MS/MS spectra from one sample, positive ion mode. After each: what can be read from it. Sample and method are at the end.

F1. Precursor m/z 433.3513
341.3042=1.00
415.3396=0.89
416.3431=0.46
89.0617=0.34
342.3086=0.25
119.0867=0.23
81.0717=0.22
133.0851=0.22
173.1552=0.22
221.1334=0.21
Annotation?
Tentative composition C24H49O6+. Much of the strong signal is not assigned to this ion. Elutes at 7.7 min.

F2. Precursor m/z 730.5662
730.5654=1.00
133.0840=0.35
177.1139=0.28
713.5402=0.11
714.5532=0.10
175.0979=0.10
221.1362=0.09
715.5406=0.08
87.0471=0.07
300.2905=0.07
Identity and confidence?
Tentative composition C37H80NO12+. Elutes at 7.8 min.

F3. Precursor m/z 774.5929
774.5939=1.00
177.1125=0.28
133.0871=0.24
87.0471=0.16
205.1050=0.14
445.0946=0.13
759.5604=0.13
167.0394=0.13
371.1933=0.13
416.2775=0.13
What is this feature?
Tentative composition C39H84NO13+. A better scan would help confirm this. Elutes at 7.8 min.

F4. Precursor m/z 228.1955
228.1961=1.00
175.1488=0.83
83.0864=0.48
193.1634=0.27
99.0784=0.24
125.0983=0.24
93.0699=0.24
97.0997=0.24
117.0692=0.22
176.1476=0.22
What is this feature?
The ion is C13H26NO2+. Elutes at 7.8 min.

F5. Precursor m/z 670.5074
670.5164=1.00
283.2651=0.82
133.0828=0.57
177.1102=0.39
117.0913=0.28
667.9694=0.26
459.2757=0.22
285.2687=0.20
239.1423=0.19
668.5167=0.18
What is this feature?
No confident formula. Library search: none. Elutes at 7.8 min.

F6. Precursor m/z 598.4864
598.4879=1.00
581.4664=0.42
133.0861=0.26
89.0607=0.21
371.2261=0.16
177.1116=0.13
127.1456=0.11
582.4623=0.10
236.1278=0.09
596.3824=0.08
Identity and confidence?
Tentative composition C31H68NO9+. A better scan would help confirm this. Confidence 0.79. Elutes at 7.8 min.
Assigned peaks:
  598.4879: C31H68NO9+ (precursor)
  582.4623: C30H64NO9+ (CH4 lost)
  581.4664: C31H65O9+ (NH3 lost)
  371.2261: C16H35O9+
  236.1278: C13H18NO3+

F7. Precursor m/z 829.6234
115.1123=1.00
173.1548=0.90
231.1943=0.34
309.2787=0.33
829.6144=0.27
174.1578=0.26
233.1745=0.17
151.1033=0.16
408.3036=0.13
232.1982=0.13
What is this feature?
By mass alone: 173.1548 C10H21O2+. No confident formula. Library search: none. Elutes at 7.9 min.

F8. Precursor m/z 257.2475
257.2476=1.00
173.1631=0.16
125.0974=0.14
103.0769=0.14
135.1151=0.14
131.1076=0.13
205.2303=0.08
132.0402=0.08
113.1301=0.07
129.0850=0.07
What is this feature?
Tentative composition C16H33O2+. Possibly formed in the source. Elutes at 7.9 min.

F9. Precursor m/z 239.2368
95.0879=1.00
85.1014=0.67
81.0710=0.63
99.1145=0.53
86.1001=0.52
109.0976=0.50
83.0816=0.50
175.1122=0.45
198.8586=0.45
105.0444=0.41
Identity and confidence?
Ion C16H31O+, likely [M+H]+ of C16H30O; structure open. Much of the strong signal is not assigned to this ion. Elutes at 7.9 min.

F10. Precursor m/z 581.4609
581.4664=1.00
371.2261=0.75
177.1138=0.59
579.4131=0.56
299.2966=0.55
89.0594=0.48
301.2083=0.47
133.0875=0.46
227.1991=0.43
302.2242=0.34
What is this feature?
Tentative composition C31H65O9+. A better scan would help confirm this. Much of the strong signal is not assigned to this ion. Elutes at 7.9 min.

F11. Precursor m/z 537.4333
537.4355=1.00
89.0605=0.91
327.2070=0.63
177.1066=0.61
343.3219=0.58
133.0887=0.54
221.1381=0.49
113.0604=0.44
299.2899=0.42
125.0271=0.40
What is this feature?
The ion is C29H61O8+. A better scan would help confirm this. Much of the strong signal is not assigned to this ion. Elutes at 7.9 min.

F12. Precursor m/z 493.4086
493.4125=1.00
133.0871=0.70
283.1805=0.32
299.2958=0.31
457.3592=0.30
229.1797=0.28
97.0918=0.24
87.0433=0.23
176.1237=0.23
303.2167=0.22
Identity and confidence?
The ion is C27H57O7+. A better scan would help confirm this. Much of the strong signal is not assigned to this ion. Elutes at 7.9 min.

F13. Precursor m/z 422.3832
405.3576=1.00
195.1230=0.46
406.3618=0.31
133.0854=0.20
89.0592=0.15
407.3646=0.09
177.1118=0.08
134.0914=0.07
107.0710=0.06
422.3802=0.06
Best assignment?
Tentatively 2-[2-[2-(2-pentadecoxyethoxy)ethoxy]ethoxy]ethanol, CCCCCCCCCCCCCCCOCCOCCOCCOCCO or a related isomer (C23H48O5, [M+NH4]+). Class: Organooxygen compounds. Confidence 0.62. Elutes at 7.9 min.
Assigned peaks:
  422.3802: C23H52NO5+ (precursor)
  405.3576: C23H49O5+ (NH3 lost)
  195.1230: C8H19O5+
  107.0710: C4H11O3+
Candidates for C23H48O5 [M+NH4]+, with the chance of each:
  0.62 2-[2-[2-(2-pentadecoxyethoxy)ethoxy]ethoxy]ethanol, CCCCCCCCCCCCCCCOCCOCCOCCOCCO
  0.38 something else

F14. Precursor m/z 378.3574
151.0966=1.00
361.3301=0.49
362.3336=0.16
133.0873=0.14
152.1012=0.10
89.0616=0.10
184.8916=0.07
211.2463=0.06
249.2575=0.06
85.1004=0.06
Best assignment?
Tentatively 2-[2-(2-pentadecoxyethoxy)ethoxy]ethanol, CCCCCCCCCCCCCCCOCCOCCOCCO or a related isomer (C21H44O4, [M+NH4]+). A better scan would help confirm this. Confidence 0.64. Elutes at 7.9 min.
Assigned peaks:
  361.3301: C21H45O4+ (NH3 lost)
  249.2575: C18H33+
  151.0966: C6H15O4+
  85.1004: C6H13+
Candidates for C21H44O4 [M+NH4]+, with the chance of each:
  0.64 2-[2-(2-pentadecoxyethoxy)ethoxy]ethanol, CCCCCCCCCCCCCCCOCCOCCOCCO
  0.36 something else

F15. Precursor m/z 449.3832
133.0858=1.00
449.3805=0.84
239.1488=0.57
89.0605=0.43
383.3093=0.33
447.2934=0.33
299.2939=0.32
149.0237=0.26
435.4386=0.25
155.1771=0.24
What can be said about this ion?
Ion C25H53O6+, likely [M+H]+ of C25H52O6; structure open. Elutes at 8.0 min.

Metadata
Sample origin: Homo sapiens
Acquired on: maXis
Method: C18 positive ESI, maXis Q-TOF
Material: skin swab, Arm
Clinical group: healthy
Treatment: common beauty products applied
Time: week 5.5
Project: BP-Microbiome Skin samples 12 volunteers
